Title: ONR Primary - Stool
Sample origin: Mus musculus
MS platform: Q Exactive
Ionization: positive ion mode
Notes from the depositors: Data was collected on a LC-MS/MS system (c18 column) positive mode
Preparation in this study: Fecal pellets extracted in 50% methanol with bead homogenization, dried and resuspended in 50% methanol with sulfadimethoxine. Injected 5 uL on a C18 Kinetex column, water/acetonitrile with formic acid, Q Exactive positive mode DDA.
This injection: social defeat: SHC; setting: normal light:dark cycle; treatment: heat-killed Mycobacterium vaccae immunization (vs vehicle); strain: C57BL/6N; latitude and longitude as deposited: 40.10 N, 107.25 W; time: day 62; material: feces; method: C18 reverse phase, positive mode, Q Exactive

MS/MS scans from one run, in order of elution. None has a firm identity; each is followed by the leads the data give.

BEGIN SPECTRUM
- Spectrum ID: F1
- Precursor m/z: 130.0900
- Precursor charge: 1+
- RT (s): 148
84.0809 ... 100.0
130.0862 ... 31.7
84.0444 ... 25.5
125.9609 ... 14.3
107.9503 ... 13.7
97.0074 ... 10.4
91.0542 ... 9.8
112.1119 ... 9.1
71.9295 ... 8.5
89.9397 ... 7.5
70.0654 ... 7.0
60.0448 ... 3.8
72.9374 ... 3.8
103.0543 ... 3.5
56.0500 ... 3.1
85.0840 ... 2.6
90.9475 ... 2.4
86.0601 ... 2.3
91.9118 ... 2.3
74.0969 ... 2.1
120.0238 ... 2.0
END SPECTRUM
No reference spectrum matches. Formula: undetermined.

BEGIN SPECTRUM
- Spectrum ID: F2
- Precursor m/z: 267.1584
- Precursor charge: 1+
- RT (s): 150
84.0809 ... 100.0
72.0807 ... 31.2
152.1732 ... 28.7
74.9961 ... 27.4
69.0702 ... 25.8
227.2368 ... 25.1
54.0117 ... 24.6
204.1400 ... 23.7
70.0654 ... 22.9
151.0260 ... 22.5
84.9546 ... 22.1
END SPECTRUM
Ion formula probably C11H24KN4O+. This ion alone may not settle the call. Confidence 0.57.
Annotated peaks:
69.0702 = C5H9+
70.0654 = C4H8N+
72.0807 = C4H10N+
84.0809 = C5H10N+
151.0260 = C5H8KN2O+

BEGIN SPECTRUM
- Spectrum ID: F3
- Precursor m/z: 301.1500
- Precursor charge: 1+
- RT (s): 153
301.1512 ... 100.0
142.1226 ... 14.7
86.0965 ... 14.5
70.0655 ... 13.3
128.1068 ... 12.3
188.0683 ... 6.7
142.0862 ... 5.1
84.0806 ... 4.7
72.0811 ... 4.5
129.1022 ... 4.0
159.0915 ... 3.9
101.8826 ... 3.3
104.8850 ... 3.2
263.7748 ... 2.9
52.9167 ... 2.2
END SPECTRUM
Ion formula probably C15H22N2NaO3+. Confidence 0.56.
Annotated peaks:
70.0655 = C4H8N+
72.0811 = C4H10N+
84.0806 = C5H10N+
86.0965 = C5H12N+
128.1068 = C7H14NO+
129.1022 = C6H13N2O+
142.0862 = C7H12NO2+
142.1226 = C8H16NO+
159.0915 = C10H11N2+
188.0683 = C9H11NNaO2+
301.1512 = C15H22N2NaO3+ precursor

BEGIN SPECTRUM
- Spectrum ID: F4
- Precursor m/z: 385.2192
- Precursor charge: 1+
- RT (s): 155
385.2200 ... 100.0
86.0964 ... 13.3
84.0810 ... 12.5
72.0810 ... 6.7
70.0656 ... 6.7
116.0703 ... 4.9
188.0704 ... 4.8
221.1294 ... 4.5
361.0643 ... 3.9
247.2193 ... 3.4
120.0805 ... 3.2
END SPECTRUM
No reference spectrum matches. Formula: undetermined. By mass alone: 120.0805 C8H10N+, 116.0703 C5H10NO2+, 86.0964 C5H12N+, 84.0810 C5H10N+, 72.0810 C4H10N+, 70.0656 C4H8N+.

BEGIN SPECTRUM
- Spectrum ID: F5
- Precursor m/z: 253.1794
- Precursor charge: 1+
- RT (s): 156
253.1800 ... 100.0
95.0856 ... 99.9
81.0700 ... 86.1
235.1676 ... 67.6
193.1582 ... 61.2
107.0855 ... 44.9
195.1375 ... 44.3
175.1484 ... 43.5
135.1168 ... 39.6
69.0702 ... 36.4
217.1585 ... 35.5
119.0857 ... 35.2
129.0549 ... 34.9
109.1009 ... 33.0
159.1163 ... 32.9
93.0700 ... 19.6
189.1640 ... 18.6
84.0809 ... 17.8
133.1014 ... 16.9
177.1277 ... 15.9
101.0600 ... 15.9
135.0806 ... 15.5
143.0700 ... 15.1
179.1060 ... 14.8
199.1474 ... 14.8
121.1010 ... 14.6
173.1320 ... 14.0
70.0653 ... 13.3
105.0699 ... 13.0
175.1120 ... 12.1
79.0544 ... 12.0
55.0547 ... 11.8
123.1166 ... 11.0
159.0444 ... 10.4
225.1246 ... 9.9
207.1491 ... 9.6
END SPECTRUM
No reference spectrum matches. Formula: undetermined. Losses from the precursor: 2 H2O to 217.1585, 3 H2O to 199.1474, C2H4O2 to 193.1582, CH2O2 + H2O to 189.1640. By mass alone: 135.1168 C10H15+, 135.0806 C9H11O+, 133.1014 C10H13+, 129.0549 C6H9O3+, 123.1166 C9H15+, 121.1010 C9H13+, 119.0857 C9H11+, 109.1009 C8H13+, 107.0855 C8H11+, 105.0699 C8H9+, 101.0600 C5H9O2+, 95.0856 C7H11+, 93.0700 C7H9+, 81.0700 C6H9+, 79.0544 C6H7+, 69.0702 C5H9+, 55.0547 C4H7+.

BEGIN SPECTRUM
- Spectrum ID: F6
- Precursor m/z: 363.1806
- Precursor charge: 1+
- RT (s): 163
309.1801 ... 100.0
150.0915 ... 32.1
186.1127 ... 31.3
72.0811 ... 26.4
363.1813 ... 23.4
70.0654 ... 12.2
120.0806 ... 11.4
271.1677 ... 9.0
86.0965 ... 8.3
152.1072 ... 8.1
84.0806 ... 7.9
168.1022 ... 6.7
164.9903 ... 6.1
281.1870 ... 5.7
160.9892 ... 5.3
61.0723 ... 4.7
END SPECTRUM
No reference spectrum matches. Formula: undetermined. By mass alone: 152.1072 C9H14NO+, 150.0915 C9H12NO+, 120.0806 C8H10N+, 86.0965 C5H12N+, 84.0806 C5H10N+, 72.0811 C4H10N+, 70.0654 C4H8N+.

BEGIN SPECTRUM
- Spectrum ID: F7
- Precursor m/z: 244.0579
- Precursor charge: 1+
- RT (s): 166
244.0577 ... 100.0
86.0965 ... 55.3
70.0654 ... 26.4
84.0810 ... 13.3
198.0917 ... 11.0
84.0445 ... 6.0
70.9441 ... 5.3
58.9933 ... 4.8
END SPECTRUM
The ion is C11H11NNaO4+. This ion alone may not settle the call.

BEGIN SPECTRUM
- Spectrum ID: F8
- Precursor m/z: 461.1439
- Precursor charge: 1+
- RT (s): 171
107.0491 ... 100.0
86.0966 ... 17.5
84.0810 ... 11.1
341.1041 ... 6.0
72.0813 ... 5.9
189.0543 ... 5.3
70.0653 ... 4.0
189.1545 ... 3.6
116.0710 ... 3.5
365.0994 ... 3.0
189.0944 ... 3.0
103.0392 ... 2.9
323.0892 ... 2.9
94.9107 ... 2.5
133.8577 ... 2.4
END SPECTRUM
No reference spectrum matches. Formula: undetermined. By mass alone: 107.0491 C7H7O+, 86.0966 C5H12N+, 84.0810 C5H10N+, 72.0813 C4H10N+.

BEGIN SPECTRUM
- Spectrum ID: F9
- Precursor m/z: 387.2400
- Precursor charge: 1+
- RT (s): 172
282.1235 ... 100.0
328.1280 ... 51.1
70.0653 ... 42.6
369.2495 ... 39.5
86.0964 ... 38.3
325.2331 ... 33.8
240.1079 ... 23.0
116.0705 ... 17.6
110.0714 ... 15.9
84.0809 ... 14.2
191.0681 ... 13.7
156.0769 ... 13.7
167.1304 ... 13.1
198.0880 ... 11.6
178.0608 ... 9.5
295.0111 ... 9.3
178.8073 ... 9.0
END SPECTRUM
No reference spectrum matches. Formula: undetermined. By mass alone: 156.0769 C6H10N3O2+, 116.0705 C5H10NO2+, 110.0714 C5H8N3+, 86.0964 C5H12N+, 84.0809 C5H10N+, 70.0653 C4H8N+.

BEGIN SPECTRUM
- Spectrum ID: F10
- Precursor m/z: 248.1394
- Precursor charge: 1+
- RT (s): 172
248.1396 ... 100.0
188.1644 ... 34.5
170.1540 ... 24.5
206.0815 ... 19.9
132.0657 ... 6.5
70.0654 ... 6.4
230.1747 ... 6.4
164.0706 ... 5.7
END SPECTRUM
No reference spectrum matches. Formula: undetermined. By mass alone: 170.1540 C10H20NO+, 70.0654 C4H8N+.

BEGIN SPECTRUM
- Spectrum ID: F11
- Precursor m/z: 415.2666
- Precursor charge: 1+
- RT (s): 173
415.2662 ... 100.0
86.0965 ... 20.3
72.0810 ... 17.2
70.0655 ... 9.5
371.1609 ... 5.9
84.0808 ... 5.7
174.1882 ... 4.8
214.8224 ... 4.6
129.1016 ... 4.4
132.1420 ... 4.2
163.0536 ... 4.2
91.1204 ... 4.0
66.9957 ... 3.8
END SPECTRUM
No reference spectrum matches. Formula: undetermined. By mass alone: 86.0965 C5H12N+, 84.0808 C5H10N+, 72.0810 C4H10N+, 70.0655 C4H8N+.

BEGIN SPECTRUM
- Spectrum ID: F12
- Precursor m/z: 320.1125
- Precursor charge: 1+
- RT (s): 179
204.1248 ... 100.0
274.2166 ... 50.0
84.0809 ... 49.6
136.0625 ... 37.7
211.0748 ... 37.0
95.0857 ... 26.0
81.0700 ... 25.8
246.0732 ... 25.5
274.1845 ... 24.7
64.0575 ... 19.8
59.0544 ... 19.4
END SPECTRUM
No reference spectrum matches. Formula: undetermined. By mass alone: 95.0857 C7H11+, 84.0809 C5H10N+, 81.0700 C6H9+.

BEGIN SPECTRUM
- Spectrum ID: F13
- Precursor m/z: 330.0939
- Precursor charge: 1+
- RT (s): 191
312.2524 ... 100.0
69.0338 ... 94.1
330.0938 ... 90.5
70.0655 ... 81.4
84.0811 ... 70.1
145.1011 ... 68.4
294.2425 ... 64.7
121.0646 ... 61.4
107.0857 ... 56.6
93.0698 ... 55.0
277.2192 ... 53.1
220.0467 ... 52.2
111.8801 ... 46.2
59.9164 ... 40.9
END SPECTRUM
Ion formula probably C15H17NNaO6+. This ion alone may not settle the call. Confidence 0.54.
Annotated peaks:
69.0338 = C4H5O+
70.0655 = C4H8N+
84.0811 = C5H10N+
93.0698 = C7H9+
107.0857 = C8H11+
121.0646 = C8H9O+
145.1011 = C11H13+
330.0938 = C15H17NNaO6+ precursor

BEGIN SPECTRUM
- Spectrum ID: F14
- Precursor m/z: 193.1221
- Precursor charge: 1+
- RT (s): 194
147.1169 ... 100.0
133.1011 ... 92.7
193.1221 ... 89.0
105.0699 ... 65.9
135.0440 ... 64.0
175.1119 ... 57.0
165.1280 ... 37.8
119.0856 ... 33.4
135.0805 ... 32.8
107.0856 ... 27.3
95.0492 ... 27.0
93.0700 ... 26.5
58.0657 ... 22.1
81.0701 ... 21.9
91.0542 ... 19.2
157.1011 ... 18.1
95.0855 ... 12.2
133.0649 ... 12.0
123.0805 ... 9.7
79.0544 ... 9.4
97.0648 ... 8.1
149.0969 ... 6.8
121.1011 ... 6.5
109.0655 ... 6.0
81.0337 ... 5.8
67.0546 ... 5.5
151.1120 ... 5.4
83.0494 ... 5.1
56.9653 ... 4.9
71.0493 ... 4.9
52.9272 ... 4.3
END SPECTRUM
Tentatively Jasmonic acid, CCC=CCC1C(=O)CCC1CC(=O)O or a related isomer (C12H18O3, [M+H-H2O]+). Confidence 0.63.
Structure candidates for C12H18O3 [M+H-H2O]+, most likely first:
Jasmonic acid, CCC=CCC1C(=O)CCC1CC(=O)O (0.14)
none of these (0.86)
Annotated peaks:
67.0546 = C5H7+
71.0493 = C4H7O+
79.0544 = C6H7+
81.0337 = C5H5O+
81.0701 = C6H9+
83.0494 = C5H7O+
91.0542 = C7H7+
93.0700 = C7H9+
95.0492 = C6H7O+ (loss of C6H10O)
95.0855 = C7H11+ (loss of C5H6O2)
97.0648 = C6H9O+ (loss of C6H8O)
105.0699 = C8H9+ (loss of C4H8O2)
107.0856 = C8H11+ (loss of C4H6O2)
109.0655 = C7H9O+ (loss of C5H8O)
119.0856 = C9H11+ (loss of C3H6O2)
121.1011 = C9H13+ (loss of C3H4O2)
123.0805 = C8H11O+ (loss of C4H6O)
133.0649 = C9H9O+ (loss of C3H8O)
133.1011 = C10H13+ (loss of C2H4O2)
135.0440 = C8H7O2+ (loss of C4H10)
135.0805 = C9H11O+ (loss of C3H6O)
147.1169 = C11H15+ (loss of CH2O2)
149.0969 = C10H13O+ (loss of C2H4O)
151.1120 = C10H15O+ (loss of C2H2O)
157.1011 = C12H13+ (loss of 2 H2O)
165.1280 = C11H17O+ (loss of CO)
175.1119 = C12H15O+ (loss of H2O)
193.1221 = C12H17O2+ precursor

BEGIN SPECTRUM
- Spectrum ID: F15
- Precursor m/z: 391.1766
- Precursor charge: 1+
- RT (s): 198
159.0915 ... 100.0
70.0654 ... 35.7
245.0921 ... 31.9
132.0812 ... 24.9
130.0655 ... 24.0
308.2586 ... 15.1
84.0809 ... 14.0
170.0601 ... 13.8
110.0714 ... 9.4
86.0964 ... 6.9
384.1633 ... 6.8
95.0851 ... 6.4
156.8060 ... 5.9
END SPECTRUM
[M+H]+ of C22H22N4O3; probably H-trp-trp-oh, NC(Cc1c[nH]c2ccccc12)C(=O)NC(Cc1c[nH]c2ccccc12)C(=O)O or a near isomer. Class: Carboxylic acids and derivatives. Confidence 0.87.
Structure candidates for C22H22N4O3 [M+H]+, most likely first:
H-trp-trp-oh, NC(Cc1c[nH]c2ccccc12)C(=O)NC(Cc1c[nH]c2ccccc12)C(=O)O (0.87)
none of these (0.13)
Annotated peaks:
70.0654 = C4H8N+
84.0809 = C5H10N+
86.0964 = C5H12N+
95.0851 = C7H11+
110.0714 = C5H8N3+
130.0655 = C9H8N+
132.0812 = C9H10N+
159.0915 = C10H11N2+
170.0601 = C11H8NO+
245.0921 = C13H13N2O3+

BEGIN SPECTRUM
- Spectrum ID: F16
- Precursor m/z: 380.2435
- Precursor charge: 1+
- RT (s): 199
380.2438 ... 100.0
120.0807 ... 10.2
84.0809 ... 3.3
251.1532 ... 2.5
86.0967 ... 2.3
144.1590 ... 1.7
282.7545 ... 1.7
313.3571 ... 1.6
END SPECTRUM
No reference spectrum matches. Formula: undetermined. By mass alone: 120.0807 C8H10N+, 86.0967 C5H12N+, 84.0809 C5H10N+.
